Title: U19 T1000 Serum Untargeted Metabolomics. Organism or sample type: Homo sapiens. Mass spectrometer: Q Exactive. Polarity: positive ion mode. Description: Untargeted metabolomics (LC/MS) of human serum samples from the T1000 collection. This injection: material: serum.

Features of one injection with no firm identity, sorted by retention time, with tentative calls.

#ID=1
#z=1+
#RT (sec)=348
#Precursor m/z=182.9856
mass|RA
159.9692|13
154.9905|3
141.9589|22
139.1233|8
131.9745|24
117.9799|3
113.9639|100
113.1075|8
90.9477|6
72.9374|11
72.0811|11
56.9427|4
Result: Reads as inorganic or metal-containing ion. Confidence 0.80.

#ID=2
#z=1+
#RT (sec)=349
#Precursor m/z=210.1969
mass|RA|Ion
210.1972|5|C12H24N3+ (precursor)
192.1023|9|
168.1581|6|
168.0770|43|
167.1545|50|C10H19N2+ (C2H5N lost)
151.0391|10|
150.0662|10|
146.0299|14|
141.1393|11|C8H17N2+ (C4H7N lost)
140.1268|6|
139.1233|100|C8H15N2+ (C4H9N lost)
125.1077|8|C7H13N2+ (C5H11N lost)
100.1121|11|C6H14N+
98.0965|10|C6H12N+
97.0762|7|C5H9N2+
96.0808|9|C6H10N+
91.8908|7|
90.9767|17|
88.9526|6|
80.9480|28|
72.0811|15|C4H10N+
70.0655|5|C4H8N+
Result: Tentative composition C12H24N3+. Confidence 0.58.

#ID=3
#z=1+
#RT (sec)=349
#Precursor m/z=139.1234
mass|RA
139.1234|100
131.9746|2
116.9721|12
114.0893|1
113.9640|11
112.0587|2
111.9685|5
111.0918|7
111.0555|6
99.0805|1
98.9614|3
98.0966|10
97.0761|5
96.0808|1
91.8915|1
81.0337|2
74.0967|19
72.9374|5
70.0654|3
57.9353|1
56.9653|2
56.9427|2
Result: Tentative composition C8H15N2+. This spectrum alone may not be enough to confirm it.

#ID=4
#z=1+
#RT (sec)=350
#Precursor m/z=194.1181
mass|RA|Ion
194.1181|100|C11H16NO2+ (precursor)
186.9893|2|
172.9778|5|
154.9673|2|
149.9617|5|
149.0600|3|C9H9O2+ (C2H7N lost)
136.0477|5|
135.1172|18|C10H15+ (CHNO2 lost)
135.0444|49|C8H7O2+ (C3H9N lost)
131.9512|7|
130.0170|10|
126.9722|4|
125.9642|4|
113.9639|5|
107.0855|2|C8H11+ (C3H5NO2 lost)
107.0494|2|
93.0698|3|C7H9+
91.8918|4|
89.0599|14|
85.9457|3|
60.0449|2|C2H6NO+
58.0656|20|C3H8N+
Result: Tentative composition C11H16NO2+. Confidence 0.66.
Ranked candidates for C11H16NO2 [M]+: (3-carboxyphenyl)methyl-trimethylazanium, C[N+](C)(C)Cc1cccc(C(=O)O)c1 (39%); (4-carboxyphenyl)methyl-trimethylazanium, C[N+](C)(C)Cc1ccc(C(=O)O)cc1 (5%); not listed (56%)

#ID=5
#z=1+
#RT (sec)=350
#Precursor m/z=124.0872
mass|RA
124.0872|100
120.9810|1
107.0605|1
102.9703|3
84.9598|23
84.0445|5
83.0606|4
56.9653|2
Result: Tentative composition C6H10N3+. Possibly formed in the source.

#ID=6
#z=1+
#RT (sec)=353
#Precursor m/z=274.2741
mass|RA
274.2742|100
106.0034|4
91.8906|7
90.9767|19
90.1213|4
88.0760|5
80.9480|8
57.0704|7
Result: Tentative composition C16H36NO2+.

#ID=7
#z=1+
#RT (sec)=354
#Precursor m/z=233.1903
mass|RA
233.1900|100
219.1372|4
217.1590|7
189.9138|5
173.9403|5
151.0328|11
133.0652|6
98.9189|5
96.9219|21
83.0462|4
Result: Tentative composition C16H25O+. This spectrum alone may not be enough to confirm it.

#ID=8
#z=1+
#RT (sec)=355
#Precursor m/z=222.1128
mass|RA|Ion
222.1126|100|C12H16NO3+ (precursor)
200.9727|14|
182.9856|6|
179.1263|5|
178.1229|52|C11H16NO+ (CO2 lost)
165.0547|24|C9H9O3+ (C3H7N lost)
163.0389|12|C9H7O3+ (C3H9N lost)
159.9692|39|
155.9748|15|
141.9589|75|
139.9635|6|
135.0443|17|C8H7O2+ (C4H9NO lost)
131.9747|11|
121.0649|12|C8H9O+
119.0494|64|C8H7O+
113.9639|64|
93.0700|16|C7H9+
91.0543|17|C7H7+
79.0544|6|C6H7+
72.9373|6|
60.0812|7|C3H10N+
58.0656|53|C3H8N+
Result: Tentative composition C12H16NO3+. Confidence 0.85.

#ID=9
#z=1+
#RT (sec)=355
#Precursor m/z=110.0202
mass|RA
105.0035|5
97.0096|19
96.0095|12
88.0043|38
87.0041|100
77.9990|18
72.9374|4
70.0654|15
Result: Probably not a sample metabolite as such: magnesium adduct ion, MgC2H4N3O+. Confidence 0.91.

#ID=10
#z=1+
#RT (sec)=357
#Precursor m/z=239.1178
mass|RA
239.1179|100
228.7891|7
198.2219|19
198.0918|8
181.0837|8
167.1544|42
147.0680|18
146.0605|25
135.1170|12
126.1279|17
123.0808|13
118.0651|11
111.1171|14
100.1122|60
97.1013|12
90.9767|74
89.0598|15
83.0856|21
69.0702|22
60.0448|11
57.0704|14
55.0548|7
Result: Tentative composition C15H15N2O+. This spectrum alone may not be enough to confirm it.

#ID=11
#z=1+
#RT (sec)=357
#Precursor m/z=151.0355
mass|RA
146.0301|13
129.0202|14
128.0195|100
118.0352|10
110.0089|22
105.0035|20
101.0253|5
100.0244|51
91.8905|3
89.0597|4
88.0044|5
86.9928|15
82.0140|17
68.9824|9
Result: Probably not a sample metabolite as such: magnesium adduct ion, MgC5H7N2O2+. Confidence 0.79.

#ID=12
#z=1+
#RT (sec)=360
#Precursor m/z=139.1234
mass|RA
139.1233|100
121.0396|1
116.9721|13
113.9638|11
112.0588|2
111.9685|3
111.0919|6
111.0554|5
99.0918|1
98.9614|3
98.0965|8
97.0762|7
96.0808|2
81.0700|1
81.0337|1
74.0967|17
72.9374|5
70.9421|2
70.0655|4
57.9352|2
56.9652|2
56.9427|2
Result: Tentative composition C8H15N2+. This spectrum alone may not be enough to confirm it.

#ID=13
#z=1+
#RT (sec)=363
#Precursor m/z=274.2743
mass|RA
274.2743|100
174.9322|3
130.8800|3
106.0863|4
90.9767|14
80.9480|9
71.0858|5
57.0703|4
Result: The ion is C16H36NO2+.

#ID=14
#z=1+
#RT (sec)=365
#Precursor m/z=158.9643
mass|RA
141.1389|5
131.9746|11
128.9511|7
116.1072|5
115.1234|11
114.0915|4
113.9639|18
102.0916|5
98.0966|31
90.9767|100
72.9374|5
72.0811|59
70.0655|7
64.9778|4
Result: Reads as inorganic or metal-containing ion. This scan alone may not settle the call. Confidence 0.78.

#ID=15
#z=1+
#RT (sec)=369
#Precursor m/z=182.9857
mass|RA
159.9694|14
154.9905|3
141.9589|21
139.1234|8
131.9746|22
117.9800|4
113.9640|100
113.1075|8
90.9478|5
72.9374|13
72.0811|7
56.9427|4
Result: Reads as inorganic or metal-containing ion. Confidence 0.80.

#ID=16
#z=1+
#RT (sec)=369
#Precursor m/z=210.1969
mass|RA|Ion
210.1968|7|C12H24N3+ (precursor)
192.1022|11|
170.1907|8|C11H24N+ (CN2 lost)
168.1581|5|
168.0770|63|
167.1543|38|C10H19N2+ (C2H5N lost)
151.0392|12|
150.0664|16|
146.0299|9|
141.1391|7|C8H17N2+ (C4H7N lost)
140.1263|6|
139.1234|100|C8H15N2+ (C4H9N lost)
126.1281|8|C8H16N+ (C4H8N2 lost)
125.1077|12|C7H13N2+ (C5H11N lost)
111.0920|8|C6H11N2+ (C6H13N lost)
100.1122|15|C6H14N+
98.0965|8|C6H12N+
97.0760|6|C5H9N2+
96.0810|6|C6H10N+
90.9767|26|
80.9481|16|
72.0811|9|C4H10N+
Result: Tentative composition C12H24N3+. Confidence 0.58.

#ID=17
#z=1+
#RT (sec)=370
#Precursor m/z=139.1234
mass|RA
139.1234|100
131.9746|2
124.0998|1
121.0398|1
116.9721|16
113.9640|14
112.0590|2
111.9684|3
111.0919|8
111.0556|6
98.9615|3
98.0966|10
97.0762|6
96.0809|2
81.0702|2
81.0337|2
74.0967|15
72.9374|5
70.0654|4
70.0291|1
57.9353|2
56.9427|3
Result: Tentative composition C8H15N2+. This spectrum alone may not be enough to confirm it.

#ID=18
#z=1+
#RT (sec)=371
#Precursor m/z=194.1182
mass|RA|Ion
194.1181|100|C11H16NO2+ (precursor)
172.9777|5|
154.9670|3|
151.8044|3|
149.0600|4|C9H9O2+ (C2H7N lost)
136.0477|4|
135.1171|30|C10H15+ (CHNO2 lost)
135.0444|53|C8H7O2+ (C3H9N lost)
133.0860|3|
131.9512|5|
130.0172|6|
126.9723|4|
125.9645|3|
93.0701|3|C7H9+
91.8914|3|
89.0598|17|
83.9299|3|
62.9925|2|
60.0812|2|C3H10N+
60.0448|4|C2H6NO+
58.0656|17|C3H8N+
54.0506|2|
Result: Tentative composition C11H16NO2+. Confidence 0.80.
Ranked candidates: (3-carboxyphenyl)methyl-trimethylazanium, C[N+](C)(C)Cc1cccc(C(=O)O)c1 as [M]+ (30%); (4-carboxyphenyl)methyl-trimethylazanium, C[N+](C)(C)Cc1ccc(C(=O)O)cc1 as [M]+ (17%); 1,3-Benzodioxolylbutanamine, CCC(N)Cc1ccc2c(c1)OCO2 as [M+H]+ (7%); not listed (46%)

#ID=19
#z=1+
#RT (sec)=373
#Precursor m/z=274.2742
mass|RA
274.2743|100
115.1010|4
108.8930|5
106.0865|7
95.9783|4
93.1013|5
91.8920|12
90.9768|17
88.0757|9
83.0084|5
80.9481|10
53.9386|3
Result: Tentative composition C16H36NO2+.

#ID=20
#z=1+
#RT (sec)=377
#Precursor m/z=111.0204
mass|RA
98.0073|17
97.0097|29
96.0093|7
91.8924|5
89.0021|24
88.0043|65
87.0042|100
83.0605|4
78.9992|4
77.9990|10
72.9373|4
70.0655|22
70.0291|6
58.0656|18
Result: Unassigned.

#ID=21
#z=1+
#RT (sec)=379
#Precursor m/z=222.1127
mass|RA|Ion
222.1127|100|C12H16NO3+ (precursor)
200.9728|10|
182.9856|6|
178.1229|53|C11H16NO+ (CO2 lost)
177.9566|8|
165.0550|27|C9H9O3+ (C3H7N lost)
163.0391|10|C9H7O3+ (C3H9N lost)
159.9693|41|
156.9825|7|
155.9747|18|
141.9589|79|
135.0443|13|C8H7O2+ (C4H9NO lost)
131.9744|11|
121.0650|10|C8H9O+
120.0527|7|
119.0494|50|C8H7O+
113.9639|73|
93.0699|21|C7H9+
91.0544|20|C7H7+
72.9375|9|
59.0734|8|
58.0656|56|C3H8N+
Result: Tentative composition C12H16NO3+. Confidence 0.85.

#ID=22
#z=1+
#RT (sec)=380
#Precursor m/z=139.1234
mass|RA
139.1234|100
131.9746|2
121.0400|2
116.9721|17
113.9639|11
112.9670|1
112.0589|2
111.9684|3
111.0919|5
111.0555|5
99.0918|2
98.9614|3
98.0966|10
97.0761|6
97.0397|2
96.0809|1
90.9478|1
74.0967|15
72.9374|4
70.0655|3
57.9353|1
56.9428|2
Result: Tentative composition C8H15N2+. This spectrum alone may not be enough to confirm it.
